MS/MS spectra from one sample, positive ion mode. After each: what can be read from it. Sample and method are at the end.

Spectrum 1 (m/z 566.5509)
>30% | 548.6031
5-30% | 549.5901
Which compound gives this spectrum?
Best ion formula, uncertain: C36H72NO3+. This scan alone may not settle the call. Retention time: 59.8 min.

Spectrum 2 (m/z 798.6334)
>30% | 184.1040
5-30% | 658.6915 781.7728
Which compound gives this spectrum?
Best ion formula, uncertain: C46H89NO7P+. Much of the strong signal is not assigned to this ion. Retention time: 60.7 min.

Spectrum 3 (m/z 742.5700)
>30% | 390.3096 [C21H45NO3P+] 404.3122 [C25H42NO3+]
5-30% | 339.3099 353.3288 378.2923 601.5825 724.6340
What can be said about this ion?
Best ion formula, uncertain: C42H81NO7P+. Retention time: 60.7 min.

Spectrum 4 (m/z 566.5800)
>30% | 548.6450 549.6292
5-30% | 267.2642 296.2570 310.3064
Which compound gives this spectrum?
Likely inorganic or metal-containing ion. Estimated probability 0.65. Retention time: 60.8 min.

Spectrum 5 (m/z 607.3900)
>30% | 495.2627 [C30H40O4P+ (loss of C8H16)] 551.3256 [C34H48O4P+ (loss of C4H8)]
5-30% | 95.0850 [C7H11+] 96.0883 97.1007 [C7H13+] 109.1006 [C8H13+] 110.1039 111.1162 [C8H15+] 121.1004 [C9H13+] 123.1162 [C9H15+] 135.1160 [C10H15+] 265.2508 [C18H33O+] 266.2546 439.2008 [C26H32O4P+ (loss of C12H24)] 607.3884 [C38H56O4P+ (precursor)]
<5% | 383.1379 [C22H24O4P+]
What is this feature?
C38H56O4P+; most likely C38H55O4P as [M+H]+. No structure assigned. Estimated probability 0.81. Retention time: 60.9 min.
Structure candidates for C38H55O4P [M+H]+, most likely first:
CC(C)(C)c1ccc(OP(=O)(Oc2ccc(C(C)(C)C)cc2C(C)(C)C)Oc2ccc(C(C)(C)C)cc2C(C)(C)C)cc1 (in silico) (0.15)
(2-tert-butylphenyl) bis(2,4-ditert-butylphenyl) phosphate, CC(C)(C)c1ccc(OP(=O)(Oc2ccccc2C(C)(C)C)Oc2ccc(C(C)(C)C)cc2C(C)(C)C)c(C(C)(C)C)c1 (0.06)
not listed (0.79)

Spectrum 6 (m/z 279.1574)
>30% | 149.0225 [C8H5O3+ (loss of C8H18O)]
Which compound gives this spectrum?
C16H23O4+; most likely C16H22O4 as [M+H]+. No structure assigned. Class: Benzene and substituted derivatives. Estimated probability 0.99. Retention time: 60.9 min.
Structure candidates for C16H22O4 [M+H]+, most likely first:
Dibutyl phthalate, CCCCOC(=O)c1ccccc1C(=O)OCCCC (0.30)
Diisobutyl phthalate, CC(C)COC(=O)c1ccccc1C(=O)OCC(C)C (0.07)
MEHP, CCCCC(CC)COC(=O)c1ccccc1C(=O)O (0.05)
not listed (0.58)

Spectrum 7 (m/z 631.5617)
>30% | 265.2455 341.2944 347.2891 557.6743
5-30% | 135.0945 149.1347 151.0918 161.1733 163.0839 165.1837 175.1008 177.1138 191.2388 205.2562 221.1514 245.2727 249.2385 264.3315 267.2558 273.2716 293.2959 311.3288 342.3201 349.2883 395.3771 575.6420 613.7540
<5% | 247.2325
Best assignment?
Best ion formula, uncertain: C41H75O4+. Retention time: 61.3 min.

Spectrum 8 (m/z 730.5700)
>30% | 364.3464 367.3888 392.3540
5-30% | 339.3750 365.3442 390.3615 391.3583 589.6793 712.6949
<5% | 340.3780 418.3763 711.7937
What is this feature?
Ion formula C41H81NO7P+; adduct and structure open. This scan alone may not settle the call. Much of the strong signal is not assigned to this ion. Retention time: 61.4 min.

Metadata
Organism or sample type: Homo sapiens
MS platform: LTQ Orbitrap Velos
Sample: extract: MPLEx chloroform/methanol, lipid phase; material: primary human airway epithelial cells; treatment: icMERS-CoV infection; method: lipidomics, positive mode, LC-MS/MS, LTQ Orbitrap Velos; time: 48 h
Data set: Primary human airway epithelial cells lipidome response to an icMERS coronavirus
